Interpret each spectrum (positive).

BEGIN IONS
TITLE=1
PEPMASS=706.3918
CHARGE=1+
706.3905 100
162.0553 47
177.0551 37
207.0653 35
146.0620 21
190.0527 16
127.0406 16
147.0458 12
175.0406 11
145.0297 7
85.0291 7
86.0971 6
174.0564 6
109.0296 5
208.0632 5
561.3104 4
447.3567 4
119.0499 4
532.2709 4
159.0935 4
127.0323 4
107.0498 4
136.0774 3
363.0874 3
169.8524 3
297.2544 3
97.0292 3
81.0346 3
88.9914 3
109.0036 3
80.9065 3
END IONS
Fragments with one fitting formula: 107.0498 C7H7O+, 97.0292 C5H5O2+, 86.0971 C5H12N+, 85.0291 C4H5O2+. Observed at 206 s.

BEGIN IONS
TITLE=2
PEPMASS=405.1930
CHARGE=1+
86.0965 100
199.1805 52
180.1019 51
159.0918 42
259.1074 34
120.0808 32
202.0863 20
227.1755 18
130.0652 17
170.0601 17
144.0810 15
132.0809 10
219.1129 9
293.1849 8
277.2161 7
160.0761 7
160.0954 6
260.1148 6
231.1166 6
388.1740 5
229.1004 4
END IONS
Fragments with one fitting formula: 159.0918 C10H11N2+, 144.0810 C10H10N+, 132.0809 C9H10N+, 130.0652 C9H8N+, 120.0808 C8H10N+, 86.0965 C5H12N+. Tentative formulas, best first: C23H25N4O3+ (score 0.08, explains 91%). Observed at 201 s.

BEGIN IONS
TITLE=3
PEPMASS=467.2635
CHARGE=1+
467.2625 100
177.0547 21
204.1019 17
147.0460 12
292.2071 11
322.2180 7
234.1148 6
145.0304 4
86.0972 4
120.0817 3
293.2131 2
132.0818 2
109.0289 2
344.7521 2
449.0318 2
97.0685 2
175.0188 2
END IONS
Fragments with one fitting formula: 120.0817 C8H10N+, 109.0289 C6H5O2+, 86.0972 C5H12N+. Observed at 208 s.

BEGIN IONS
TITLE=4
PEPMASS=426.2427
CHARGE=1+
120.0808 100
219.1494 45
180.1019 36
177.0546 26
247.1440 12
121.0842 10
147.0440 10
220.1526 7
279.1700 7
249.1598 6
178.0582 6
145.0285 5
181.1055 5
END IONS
Fragments with one fitting formula: 120.0808 C8H10N+. Tentative formulas, best first: C21H36N3O4S+ (score 0.08, explains 89%). Observed at 200 s.

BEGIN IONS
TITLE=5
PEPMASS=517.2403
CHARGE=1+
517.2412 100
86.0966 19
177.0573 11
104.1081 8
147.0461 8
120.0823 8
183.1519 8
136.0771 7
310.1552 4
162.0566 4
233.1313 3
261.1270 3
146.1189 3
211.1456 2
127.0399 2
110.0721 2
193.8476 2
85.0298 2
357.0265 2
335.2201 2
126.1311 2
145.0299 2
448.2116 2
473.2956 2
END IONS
Fragments with one fitting formula: 127.0399 C6H7O3+, 86.0966 C5H12N+. Observed at 194 s.

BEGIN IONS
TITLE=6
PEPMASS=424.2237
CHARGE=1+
217.1339 100 C13H17N2O+
120.0807 69 C8H10N+
177.0548 55 C10H9O3+
245.1289 44 C14H17N2O2+
180.1017 44 C10H14NO2+
202.0863 32 C12H12NO2+
249.1605 19 C14H21N2O2+
327.1690 18 C19H23N2O3+ (loss of C5H7NO)
147.0461 17
145.0303 14
218.1405 12 C13H18N2O+•
86.0972 11 C5H12N+
279.1747 10 C20H23O+
160.0779 9
219.1160 9 C17H15+
121.0854 9
424.2202 8 C24H30N3O4+ precursor
169.1348 4
END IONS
C24H30N3O4+; most likely C24H29N3O4 as [M+H]+. No structure assigned. (p = 0.82). Observed at 193 s.

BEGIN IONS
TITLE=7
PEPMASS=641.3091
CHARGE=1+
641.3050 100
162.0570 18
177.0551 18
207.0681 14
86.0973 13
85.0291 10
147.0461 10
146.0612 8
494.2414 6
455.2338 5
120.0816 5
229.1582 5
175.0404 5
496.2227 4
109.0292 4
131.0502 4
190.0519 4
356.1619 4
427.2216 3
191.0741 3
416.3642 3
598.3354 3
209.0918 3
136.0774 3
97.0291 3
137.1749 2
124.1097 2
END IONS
Fragments with one fitting formula: 120.0816 C8H10N+, 109.0292 C6H5O2+, 97.0291 C5H5O2+, 86.0973 C5H12N+, 85.0291 C4H5O2+. Observed at 195 s.

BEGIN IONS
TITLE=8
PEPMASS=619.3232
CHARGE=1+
155.0815 100 C7H11N2O2+
263.1390 95 C14H19N2O3+
320.1606 87 C16H22N3O4+
127.0865 79 C6H11N2O+
187.1100 40 C11H13N3+•
162.0572 32
177.0552 31 C10H9O3+
159.0919 30 C10H11N2+
120.0807 30 C8H10N+
146.0616 22
272.1786 22 C18H24O2+•
255.1525 21
86.0975 21
200.1461 19
130.0664 17
187.0910 14
147.0450 11 C9H7O2+
258.1630 10 C17H22O2+•
170.0621 10
89.0604 10
207.0675 9 C12H7N4+
300.1747 9 C22H22N+
241.1367 8
85.0290 8 C4H5O2+
321.1685 8
264.1463 8 C12H18N5O2+
181.0997 7
217.1366 7
443.2313 7
334.1801 6 C22H24NO2+
166.0877 6
602.3069 6
303.1378 6 C21H19O2+
229.1577 5
277.2188 5
287.0602 5
END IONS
Tentative composition C33H43N6O6+. (p = 0.59). Observed at 196 s.

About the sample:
Source: Zea mays
Instrument: Q-Exactive
Preparation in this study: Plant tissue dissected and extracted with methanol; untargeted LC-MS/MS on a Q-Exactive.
Extract: methanol
Material: corn plant tissue
Treatment: untreated control
Title: Corn-Bacillus Interaction V
Tags: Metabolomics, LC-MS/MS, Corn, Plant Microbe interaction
